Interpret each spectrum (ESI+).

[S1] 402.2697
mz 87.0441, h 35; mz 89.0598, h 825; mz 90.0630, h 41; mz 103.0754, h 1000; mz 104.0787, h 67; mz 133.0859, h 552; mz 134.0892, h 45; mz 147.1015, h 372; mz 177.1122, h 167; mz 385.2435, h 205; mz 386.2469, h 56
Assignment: Fragments with one fitting formula: 89.0598 C4H9O2+. Often a marker: 89.0598 (polyethylene glycol unit); isomers are possible. No formula scored well. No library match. Retention time: 4.2 min.

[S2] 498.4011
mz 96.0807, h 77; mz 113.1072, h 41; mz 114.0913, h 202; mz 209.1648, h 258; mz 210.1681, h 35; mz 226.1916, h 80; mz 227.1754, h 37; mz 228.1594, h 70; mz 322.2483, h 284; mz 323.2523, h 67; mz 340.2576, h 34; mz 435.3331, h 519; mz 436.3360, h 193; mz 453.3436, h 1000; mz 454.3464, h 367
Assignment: Fragments with one fitting formula: 96.0807 C6H10N+. No formula scored well. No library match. Retention time: 4.2 min.

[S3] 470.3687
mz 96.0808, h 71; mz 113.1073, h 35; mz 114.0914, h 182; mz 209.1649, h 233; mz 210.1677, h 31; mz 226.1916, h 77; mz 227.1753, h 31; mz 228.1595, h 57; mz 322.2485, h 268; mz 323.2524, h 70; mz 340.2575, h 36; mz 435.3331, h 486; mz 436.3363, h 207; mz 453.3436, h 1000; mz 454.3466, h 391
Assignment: Fragments with one fitting formula: 96.0808 C6H10N+. No formula scored well. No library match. Retention time: 4.2 min.

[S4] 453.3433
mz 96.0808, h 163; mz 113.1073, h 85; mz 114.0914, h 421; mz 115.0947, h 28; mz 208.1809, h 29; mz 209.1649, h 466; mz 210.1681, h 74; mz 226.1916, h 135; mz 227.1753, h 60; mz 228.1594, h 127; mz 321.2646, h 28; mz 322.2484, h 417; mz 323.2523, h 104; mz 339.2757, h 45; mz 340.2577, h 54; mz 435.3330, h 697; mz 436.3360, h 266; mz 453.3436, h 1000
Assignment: Fragments with one fitting formula: 113.1073 C6H13N2+, 96.0808 C6H10N+. No formula scored well. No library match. Retention time: 4.3 min.

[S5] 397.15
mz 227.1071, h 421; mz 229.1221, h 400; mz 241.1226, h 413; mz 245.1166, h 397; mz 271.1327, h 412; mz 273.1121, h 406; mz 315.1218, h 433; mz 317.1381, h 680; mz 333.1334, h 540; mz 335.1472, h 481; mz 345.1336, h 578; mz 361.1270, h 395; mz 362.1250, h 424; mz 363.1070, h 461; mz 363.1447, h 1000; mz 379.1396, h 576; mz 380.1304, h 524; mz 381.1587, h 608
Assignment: Reads as metal adduct ion. Estimated probability 0.77. Retention time: 4.3 min.

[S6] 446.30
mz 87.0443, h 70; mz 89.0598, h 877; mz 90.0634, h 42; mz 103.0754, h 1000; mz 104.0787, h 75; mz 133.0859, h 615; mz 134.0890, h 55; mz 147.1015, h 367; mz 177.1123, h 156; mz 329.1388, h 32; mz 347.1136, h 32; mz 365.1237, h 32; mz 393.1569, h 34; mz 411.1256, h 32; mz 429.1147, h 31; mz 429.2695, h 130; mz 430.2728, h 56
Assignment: Fragments with one fitting formula: 89.0598 C4H9O2+, 87.0443 C4H7O2+. Often a marker: 89.0598 (polyethylene glycol unit); isomers are possible. No formula scored well. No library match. Retention time: 4.3 min.

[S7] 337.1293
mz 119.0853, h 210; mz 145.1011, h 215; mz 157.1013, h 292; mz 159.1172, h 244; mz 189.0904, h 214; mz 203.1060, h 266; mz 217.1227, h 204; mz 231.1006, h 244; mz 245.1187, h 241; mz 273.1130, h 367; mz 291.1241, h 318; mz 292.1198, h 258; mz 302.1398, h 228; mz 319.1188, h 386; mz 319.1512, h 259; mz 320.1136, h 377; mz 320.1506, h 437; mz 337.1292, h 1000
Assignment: Probably not a sample metabolite as such: calcium adduct ion, CaC14H23N3O4+. Estimated probability 0.70. Retention time: 4.3 min.

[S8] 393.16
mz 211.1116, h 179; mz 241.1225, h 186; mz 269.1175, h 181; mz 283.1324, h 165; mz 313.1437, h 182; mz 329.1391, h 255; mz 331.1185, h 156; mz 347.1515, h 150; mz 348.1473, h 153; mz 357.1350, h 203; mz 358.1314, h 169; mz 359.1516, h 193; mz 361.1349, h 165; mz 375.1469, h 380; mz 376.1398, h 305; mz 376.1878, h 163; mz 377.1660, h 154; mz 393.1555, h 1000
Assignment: Reads as metal adduct ion. Estimated probability 0.64. Retention time: 4.3 min.

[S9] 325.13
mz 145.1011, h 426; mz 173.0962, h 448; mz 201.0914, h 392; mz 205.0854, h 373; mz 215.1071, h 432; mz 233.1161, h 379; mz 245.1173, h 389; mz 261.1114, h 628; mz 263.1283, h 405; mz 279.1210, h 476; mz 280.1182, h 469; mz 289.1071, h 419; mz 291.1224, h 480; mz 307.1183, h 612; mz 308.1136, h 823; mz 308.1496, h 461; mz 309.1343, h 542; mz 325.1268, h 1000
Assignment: Probably not a sample metabolite as such: calcium adduct ion, CaC13H23N3O4+. Estimated probability 0.70. Retention time: 4.3 min.

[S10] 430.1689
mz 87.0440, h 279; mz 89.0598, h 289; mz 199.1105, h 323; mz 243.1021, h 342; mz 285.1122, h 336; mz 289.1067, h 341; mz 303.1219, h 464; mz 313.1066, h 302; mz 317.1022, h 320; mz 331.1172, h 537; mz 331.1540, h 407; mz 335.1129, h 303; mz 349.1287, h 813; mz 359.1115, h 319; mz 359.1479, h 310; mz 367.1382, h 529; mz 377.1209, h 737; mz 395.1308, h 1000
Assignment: Fragments with one fitting formula: 89.0598 C4H9O2+, 87.0440 C4H7O2+. Often a marker: 89.0598 (polyethylene glycol unit); isomers are possible. No formula scored well. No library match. Retention time: 4.3 min.

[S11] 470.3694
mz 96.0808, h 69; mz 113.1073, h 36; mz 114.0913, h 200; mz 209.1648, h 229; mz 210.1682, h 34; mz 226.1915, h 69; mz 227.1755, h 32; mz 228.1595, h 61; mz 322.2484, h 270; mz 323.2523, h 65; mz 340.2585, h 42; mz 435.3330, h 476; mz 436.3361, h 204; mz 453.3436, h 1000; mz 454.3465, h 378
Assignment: Fragments with one fitting formula: 96.0808 C6H10N+. No formula scored well. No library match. Retention time: 4.3 min.

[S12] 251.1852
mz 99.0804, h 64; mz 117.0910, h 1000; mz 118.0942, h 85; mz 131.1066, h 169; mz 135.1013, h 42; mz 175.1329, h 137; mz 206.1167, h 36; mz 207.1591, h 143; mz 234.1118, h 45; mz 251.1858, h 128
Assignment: No formula scored well. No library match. Retention time: 4.3 min.

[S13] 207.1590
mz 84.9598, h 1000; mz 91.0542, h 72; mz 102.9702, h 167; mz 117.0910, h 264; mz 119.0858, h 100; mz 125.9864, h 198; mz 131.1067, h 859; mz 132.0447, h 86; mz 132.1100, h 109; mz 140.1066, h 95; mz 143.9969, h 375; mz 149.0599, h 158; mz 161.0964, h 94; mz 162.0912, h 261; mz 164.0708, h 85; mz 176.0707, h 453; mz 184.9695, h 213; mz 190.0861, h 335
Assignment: No formula scored well. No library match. Retention time: 4.3 min.

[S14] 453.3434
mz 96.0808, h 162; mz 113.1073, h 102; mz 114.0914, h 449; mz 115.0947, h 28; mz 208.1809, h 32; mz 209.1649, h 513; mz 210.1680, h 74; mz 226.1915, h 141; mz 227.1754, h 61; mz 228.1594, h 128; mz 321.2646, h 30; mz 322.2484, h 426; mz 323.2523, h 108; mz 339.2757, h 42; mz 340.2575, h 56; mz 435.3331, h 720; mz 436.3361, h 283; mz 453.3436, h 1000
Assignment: Fragments with one fitting formula: 113.1073 C6H13N2+, 96.0808 C6H10N+. No formula scored well. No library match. Retention time: 4.4 min.

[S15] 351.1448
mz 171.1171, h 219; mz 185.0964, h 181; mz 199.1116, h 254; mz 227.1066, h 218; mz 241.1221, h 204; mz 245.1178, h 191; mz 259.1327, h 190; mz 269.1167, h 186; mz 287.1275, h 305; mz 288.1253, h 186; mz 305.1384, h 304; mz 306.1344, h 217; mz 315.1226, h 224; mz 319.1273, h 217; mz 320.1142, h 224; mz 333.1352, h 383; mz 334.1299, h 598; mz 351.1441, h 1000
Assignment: Fragments with one fitting formula: 171.1171 C13H15+. No formula scored well. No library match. Retention time: 4.4 min.

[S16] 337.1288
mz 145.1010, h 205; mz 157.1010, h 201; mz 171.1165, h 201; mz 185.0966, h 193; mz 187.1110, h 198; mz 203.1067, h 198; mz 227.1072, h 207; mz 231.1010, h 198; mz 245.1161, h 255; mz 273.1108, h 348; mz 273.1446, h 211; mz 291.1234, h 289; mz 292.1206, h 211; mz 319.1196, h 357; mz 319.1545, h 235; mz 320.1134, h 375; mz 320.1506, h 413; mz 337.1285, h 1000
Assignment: Probably not a sample metabolite as such: calcium adduct ion, CaC14H23N3O4+. Estimated probability 0.70. Retention time: 4.4 min.

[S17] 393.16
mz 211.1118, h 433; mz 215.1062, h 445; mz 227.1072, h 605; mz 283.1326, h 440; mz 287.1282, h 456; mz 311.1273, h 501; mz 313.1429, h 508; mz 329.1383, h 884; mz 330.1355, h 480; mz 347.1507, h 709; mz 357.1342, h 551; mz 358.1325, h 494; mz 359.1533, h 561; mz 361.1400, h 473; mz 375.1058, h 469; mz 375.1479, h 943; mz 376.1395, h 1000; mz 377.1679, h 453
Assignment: Reads as metal adduct ion. Estimated probability 0.64. Retention time: 4.4 min.

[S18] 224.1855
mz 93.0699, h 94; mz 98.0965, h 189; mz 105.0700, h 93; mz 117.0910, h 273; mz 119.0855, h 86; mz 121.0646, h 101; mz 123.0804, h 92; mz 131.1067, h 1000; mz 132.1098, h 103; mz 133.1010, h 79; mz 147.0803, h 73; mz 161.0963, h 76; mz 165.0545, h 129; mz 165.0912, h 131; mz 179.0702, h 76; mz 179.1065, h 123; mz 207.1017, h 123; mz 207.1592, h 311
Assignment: No formula scored well. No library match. Retention time: 4.4 min.

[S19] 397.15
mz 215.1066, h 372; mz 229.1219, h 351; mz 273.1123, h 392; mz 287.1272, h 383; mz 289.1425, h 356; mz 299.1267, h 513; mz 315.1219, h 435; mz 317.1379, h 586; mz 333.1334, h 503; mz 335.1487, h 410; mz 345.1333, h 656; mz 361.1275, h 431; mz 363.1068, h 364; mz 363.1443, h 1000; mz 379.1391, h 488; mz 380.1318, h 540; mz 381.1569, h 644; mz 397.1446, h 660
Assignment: Reads as metal adduct ion. Estimated probability 0.77. Retention time: 4.4 min.

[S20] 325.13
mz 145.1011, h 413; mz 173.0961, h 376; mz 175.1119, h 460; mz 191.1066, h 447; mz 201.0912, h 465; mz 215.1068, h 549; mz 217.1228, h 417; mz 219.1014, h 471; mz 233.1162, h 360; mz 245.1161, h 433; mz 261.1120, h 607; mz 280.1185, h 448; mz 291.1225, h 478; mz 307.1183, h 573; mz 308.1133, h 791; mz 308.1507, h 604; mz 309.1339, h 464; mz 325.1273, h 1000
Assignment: Probably not a sample metabolite as such: calcium adduct ion, CaC13H26O5Na+. Estimated probability 0.65. Retention time: 4.4 min.

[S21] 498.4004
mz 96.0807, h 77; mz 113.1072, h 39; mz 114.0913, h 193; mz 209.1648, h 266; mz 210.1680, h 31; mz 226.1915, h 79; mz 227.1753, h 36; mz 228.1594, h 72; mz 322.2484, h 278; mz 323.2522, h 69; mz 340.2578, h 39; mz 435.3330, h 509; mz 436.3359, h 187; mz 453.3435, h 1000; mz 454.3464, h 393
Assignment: Fragments with one fitting formula: 96.0807 C6H10N+. No formula scored well. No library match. Retention time: 4.4 min.

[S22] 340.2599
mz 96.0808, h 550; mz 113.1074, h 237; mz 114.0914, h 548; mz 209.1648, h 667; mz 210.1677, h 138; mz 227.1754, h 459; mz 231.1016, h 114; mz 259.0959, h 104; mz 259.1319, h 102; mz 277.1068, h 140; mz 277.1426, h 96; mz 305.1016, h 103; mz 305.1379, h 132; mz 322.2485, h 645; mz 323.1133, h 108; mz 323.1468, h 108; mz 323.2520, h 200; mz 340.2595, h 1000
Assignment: Fragments with one fitting formula: 113.1074 C6H13N2+, 96.0808 C6H10N+. No formula scored well. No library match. Retention time: 4.4 min.

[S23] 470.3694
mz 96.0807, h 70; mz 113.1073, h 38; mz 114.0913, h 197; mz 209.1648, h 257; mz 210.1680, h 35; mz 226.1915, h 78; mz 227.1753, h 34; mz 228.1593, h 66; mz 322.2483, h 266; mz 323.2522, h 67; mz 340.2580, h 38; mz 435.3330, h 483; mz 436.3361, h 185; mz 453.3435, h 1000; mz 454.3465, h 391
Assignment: Fragments with one fitting formula: 96.0807 C6H10N+. No formula scored well. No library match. Retention time: 4.4 min.

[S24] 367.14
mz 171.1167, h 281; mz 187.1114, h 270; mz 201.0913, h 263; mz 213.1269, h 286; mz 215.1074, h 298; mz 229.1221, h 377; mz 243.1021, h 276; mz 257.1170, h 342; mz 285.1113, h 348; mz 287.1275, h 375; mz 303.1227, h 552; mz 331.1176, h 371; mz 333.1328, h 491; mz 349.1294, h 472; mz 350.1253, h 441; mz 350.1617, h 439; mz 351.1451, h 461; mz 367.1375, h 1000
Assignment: Reads as metal adduct ion. Estimated probability 0.66. Retention time: 4.4 min.

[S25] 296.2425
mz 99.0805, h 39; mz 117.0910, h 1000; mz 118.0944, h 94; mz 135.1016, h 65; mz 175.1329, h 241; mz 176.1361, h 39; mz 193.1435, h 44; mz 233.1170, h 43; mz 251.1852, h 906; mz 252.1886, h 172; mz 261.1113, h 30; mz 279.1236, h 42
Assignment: Fragments with one fitting formula: 135.1016 C6H15O3+. No formula scored well. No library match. Retention time: 4.4 min.

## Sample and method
Source given for the study: environmental samples
Instrument: Q Exactive
Study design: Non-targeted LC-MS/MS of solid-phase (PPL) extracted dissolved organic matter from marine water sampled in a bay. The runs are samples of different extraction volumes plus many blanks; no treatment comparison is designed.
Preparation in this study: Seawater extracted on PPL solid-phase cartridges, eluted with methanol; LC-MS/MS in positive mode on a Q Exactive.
Extract: PPL solid-phase extraction
Method: positive mode
Material: seawater dissolved organic matter
Dataset: Marine DOM Hawaii K-Bay Survey
